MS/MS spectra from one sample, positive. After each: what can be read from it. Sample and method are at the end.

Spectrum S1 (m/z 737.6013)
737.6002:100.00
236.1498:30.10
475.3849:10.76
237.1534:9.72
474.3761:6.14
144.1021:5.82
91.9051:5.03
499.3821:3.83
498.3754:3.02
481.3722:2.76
Fragments with one fitting formula: 144.1021 C7H14NO2+. It comes off at 815 s.

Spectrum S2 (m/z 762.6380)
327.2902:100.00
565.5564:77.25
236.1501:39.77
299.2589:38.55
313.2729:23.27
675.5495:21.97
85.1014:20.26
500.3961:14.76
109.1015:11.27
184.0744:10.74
Fragments with one fitting formula: 109.1015 C8H13+, 85.1014 C6H13+. It comes off at 813 s.

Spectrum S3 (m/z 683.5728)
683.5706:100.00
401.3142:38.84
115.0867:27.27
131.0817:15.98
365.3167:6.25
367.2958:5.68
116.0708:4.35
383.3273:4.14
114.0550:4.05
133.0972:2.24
Fragments with one fitting formula: 133.0972 C5H13N2O2+, 131.0817 C5H11N2O2+, 116.0708 C5H10NO2+, 115.0867 C5H11N2O+, 114.0550 C5H8NO2+. It comes off at 821 s.

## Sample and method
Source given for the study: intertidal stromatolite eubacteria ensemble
MS platform: Q Exactive
Preparation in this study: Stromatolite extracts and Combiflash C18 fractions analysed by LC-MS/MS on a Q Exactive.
Sample: setting: intertidal pool; material: stromatolite; flag: 3
Data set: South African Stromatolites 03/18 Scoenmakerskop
